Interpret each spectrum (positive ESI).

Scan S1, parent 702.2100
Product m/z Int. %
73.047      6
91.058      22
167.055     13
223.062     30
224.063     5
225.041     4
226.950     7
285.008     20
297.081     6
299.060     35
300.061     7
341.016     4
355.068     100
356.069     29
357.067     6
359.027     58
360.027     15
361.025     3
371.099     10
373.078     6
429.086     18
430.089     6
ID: Likely siloxane background ion. Confidence 0.95. RT = 1194 s

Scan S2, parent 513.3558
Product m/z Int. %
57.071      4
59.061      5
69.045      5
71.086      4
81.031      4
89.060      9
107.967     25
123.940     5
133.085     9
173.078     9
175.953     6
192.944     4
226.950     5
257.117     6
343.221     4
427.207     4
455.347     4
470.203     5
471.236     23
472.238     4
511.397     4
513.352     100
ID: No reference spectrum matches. Formula: undetermined. Small ions: 89.060 C4H9O2+, 71.086 C5H11+, 69.045 C3H5N2+, 59.061 C2H7N2+, 57.071 C4H9+. Possible markers: 89.060 (polyethylene glycol unit). RT = 1198 s

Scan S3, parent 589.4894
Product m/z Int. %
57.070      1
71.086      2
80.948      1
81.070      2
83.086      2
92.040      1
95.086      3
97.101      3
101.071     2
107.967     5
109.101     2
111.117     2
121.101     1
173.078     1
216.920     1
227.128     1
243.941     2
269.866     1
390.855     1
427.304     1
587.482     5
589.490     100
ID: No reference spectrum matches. Formula: undetermined. Small ions: 111.117 C8H15+, 109.101 C8H13+, 101.071 C4H9N2O+, 97.101 C7H13+, 95.086 C7H11+, 83.086 C6H11+, 81.070 C6H9+, 71.086 C5H11+. RT = 1203 s

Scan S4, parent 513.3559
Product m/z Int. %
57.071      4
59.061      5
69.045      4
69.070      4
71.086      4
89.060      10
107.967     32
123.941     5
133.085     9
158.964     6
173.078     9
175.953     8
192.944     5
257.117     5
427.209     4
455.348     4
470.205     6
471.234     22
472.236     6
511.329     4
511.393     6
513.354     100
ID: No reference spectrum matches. Formula: undetermined. Small ions: 89.060 C4H9O2+, 71.086 C5H11+, 69.070 C5H9+, 69.045 C3H5N2+, 59.061 C2H7N2+, 57.071 C4H9+. Possible markers: 89.060 (polyethylene glycol unit). RT = 1204 s

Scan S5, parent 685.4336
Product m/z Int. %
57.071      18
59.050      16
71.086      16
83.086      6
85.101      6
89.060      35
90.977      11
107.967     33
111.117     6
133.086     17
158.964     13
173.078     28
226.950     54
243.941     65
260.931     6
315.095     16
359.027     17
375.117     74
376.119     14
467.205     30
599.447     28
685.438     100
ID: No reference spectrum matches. Formula: undetermined. Small ions: 111.117 C8H15+, 89.060 C4H9O2+, 85.101 C6H13+, 83.086 C6H11+, 71.086 C5H11+, 59.050 C3H7O+, 57.071 C4H9+. Possible markers: 89.060 (polyethylene glycol unit). RT = 1206 s

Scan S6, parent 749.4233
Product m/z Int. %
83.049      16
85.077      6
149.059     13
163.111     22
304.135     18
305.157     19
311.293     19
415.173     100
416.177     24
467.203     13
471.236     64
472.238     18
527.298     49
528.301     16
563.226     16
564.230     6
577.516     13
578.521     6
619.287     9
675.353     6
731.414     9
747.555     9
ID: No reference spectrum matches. Formula: undetermined. Small ions: 85.077 C4H9N2+, 83.049 C5H7O+. RT = 1211 s

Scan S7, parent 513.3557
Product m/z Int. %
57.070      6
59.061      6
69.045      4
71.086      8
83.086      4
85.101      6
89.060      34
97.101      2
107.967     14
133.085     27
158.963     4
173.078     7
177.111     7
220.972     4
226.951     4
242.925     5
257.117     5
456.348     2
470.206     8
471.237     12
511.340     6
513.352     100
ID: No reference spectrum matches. Formula: undetermined. Small ions: 97.101 C7H13+, 89.060 C4H9O2+, 85.101 C6H13+, 83.086 C6H11+, 71.086 C5H11+, 69.045 C3H5N2+, 59.061 C2H7N2+, 57.070 C4H9+. Possible markers: 89.060 (polyethylene glycol unit). RT = 1221 s

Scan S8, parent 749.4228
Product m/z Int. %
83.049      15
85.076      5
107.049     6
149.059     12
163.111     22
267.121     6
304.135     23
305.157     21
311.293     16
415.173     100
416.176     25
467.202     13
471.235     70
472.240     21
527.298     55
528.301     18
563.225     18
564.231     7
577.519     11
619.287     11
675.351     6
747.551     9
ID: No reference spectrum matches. Formula: undetermined. Small ions: 85.076 C4H9N2+, 83.049 C5H7O+. RT = 1227 s

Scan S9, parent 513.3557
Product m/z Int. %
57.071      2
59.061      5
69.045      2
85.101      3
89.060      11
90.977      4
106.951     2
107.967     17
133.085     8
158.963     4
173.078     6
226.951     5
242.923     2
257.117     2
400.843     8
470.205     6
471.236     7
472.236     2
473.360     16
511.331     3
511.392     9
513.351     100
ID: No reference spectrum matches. Formula: undetermined. Small ions: 89.060 C4H9O2+, 85.101 C6H13+, 69.045 C3H5N2+, 59.061 C2H7N2+, 57.071 C4H9+. Possible markers: 89.060 (polyethylene glycol unit). RT = 1231 s

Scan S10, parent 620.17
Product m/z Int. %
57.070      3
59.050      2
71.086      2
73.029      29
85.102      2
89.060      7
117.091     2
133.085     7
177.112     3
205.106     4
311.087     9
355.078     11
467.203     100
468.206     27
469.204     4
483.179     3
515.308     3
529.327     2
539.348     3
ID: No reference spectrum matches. Formula: undetermined. Small ions: 89.060 C4H9O2+, 73.029 C3H5O2+. RT = 1233 s

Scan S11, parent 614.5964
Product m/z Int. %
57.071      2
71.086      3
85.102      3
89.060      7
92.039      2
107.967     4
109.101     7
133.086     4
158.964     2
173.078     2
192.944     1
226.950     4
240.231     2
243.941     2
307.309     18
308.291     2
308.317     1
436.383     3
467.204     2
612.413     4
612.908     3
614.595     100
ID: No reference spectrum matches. Formula: undetermined. Small ions: 109.101 C8H13+, 89.060 C4H9O2+, 85.102 C6H13+, 71.086 C5H11+, 57.071 C4H9+. Possible markers: 89.060 (polyethylene glycol unit). RT = 1233 s

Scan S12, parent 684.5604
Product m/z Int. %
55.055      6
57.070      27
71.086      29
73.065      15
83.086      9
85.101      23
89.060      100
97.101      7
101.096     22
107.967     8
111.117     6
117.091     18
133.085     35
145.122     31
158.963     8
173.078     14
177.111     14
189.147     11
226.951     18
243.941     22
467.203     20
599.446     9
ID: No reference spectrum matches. Formula: undetermined. Small ions: 101.096 C6H13O+, 97.101 C7H13+, 89.060 C4H9O2+, 85.101 C6H13+, 83.086 C6H11+, 73.065 C4H9O+, 71.086 C5H11+, 57.070 C4H9+. Possible markers: 89.060 (polyethylene glycol unit). RT = 1236 s

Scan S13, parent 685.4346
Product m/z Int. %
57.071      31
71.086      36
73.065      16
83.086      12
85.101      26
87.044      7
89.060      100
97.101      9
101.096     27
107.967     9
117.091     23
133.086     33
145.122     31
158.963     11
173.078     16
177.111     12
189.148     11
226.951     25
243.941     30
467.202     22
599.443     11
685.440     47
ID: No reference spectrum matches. Formula: undetermined. Small ions: 97.101 C7H13+, 89.060 C4H9O2+, 87.044 C4H7O2+, 85.101 C6H13+, 83.086 C6H11+, 73.065 C4H9O+, 71.086 C5H11+, 57.071 C4H9+. Possible markers: 89.060 (polyethylene glycol unit). RT = 1238 s

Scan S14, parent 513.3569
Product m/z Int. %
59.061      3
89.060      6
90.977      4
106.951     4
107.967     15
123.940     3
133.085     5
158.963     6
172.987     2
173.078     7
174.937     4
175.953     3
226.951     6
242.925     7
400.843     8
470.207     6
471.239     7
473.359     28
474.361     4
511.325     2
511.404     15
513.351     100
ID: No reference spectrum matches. Formula: undetermined. Small ions: 89.060 C4H9O2+, 59.061 C2H7N2+. Possible markers: 89.060 (polyethylene glycol unit). RT = 1239 s

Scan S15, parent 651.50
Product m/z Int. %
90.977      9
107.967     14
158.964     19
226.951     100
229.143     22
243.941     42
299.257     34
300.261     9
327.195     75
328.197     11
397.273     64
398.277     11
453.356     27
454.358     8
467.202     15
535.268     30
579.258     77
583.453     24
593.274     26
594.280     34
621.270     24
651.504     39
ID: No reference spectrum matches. Formula: undetermined. RT = 1239 s

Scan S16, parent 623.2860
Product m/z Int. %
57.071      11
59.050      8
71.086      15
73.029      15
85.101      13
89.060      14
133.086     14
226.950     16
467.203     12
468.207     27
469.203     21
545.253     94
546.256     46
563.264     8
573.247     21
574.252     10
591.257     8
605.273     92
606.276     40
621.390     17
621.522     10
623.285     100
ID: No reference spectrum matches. Formula: undetermined. Small ions: 89.060 C4H9O2+, 85.101 C6H13+, 73.029 C3H5O2+, 71.086 C5H11+, 59.050 C3H7O+, 57.071 C4H9+. Possible markers: 89.060 (polyethylene glycol unit). RT = 1240 s

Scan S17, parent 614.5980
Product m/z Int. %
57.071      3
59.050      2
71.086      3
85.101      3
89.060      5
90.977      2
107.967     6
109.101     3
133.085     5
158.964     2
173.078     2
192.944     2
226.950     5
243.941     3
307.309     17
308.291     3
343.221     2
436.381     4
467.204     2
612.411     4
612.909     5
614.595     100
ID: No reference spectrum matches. Formula: undetermined. Small ions: 109.101 C8H13+, 89.060 C4H9O2+, 85.101 C6H13+, 71.086 C5H11+, 59.050 C3H7O+, 57.071 C4H9+. Possible markers: 89.060 (polyethylene glycol unit). RT = 1241 s

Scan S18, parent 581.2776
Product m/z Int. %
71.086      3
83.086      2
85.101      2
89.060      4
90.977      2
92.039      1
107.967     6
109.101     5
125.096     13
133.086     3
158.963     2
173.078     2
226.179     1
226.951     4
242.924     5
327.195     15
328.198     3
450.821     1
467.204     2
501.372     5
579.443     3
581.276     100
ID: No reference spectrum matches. Formula: undetermined. Small ions: 109.101 C8H13+, 89.060 C4H9O2+, 85.101 C6H13+, 83.086 C6H11+, 71.086 C5H11+. Possible markers: 89.060 (polyethylene glycol unit). RT = 1242 s

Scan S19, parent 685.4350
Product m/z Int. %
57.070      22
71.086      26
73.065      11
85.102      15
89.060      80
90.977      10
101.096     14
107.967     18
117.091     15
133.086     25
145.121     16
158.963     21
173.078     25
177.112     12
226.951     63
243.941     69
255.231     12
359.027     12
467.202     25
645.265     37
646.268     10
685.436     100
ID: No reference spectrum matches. Formula: undetermined. Small ions: 117.091 C6H13O2+, 101.096 C6H13O+, 89.060 C4H9O2+, 85.102 C6H13+, 73.065 C4H9O+, 71.086 C5H11+, 57.070 C4H9+. Possible markers: 89.060 (polyethylene glycol unit). RT = 1248 s

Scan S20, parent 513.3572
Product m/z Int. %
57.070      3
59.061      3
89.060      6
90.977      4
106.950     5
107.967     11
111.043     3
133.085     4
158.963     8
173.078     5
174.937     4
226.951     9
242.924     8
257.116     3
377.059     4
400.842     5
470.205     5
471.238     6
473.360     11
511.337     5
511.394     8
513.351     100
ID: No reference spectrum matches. Formula: undetermined. Small ions: 89.060 C4H9O2+, 59.061 C2H7N2+, 57.070 C4H9+. Possible markers: 89.060 (polyethylene glycol unit). RT = 1248 s

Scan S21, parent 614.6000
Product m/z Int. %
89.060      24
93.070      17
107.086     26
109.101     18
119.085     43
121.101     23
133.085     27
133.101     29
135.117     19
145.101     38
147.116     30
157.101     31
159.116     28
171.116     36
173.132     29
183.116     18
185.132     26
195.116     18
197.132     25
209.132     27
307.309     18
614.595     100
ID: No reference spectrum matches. Formula: undetermined. Small ions: 135.117 C10H15+, 133.101 C10H13+, 121.101 C9H13+, 119.085 C9H11+, 109.101 C8H13+, 107.086 C8H11+, 93.070 C7H9+, 89.060 C4H9O2+. Possible markers: 89.060 (polyethylene glycol unit). RT = 1251 s

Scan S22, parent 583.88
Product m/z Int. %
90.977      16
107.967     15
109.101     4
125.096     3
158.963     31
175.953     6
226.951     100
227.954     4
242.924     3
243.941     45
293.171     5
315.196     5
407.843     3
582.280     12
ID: Likely inorganic or metal-containing ion. Confidence 0.80. RT = 1252 s

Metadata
Sample origin: Nostoc punctiforme
Instrument: Q Exactive
Preparation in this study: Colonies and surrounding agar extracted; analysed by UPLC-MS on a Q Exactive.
Strain: ATCC 29133 (PCC 73102)
Genotype: wild type
Extract: colony and surrounding agar
Dataset: Nostoc punctiforme ATCC 29133
Accession: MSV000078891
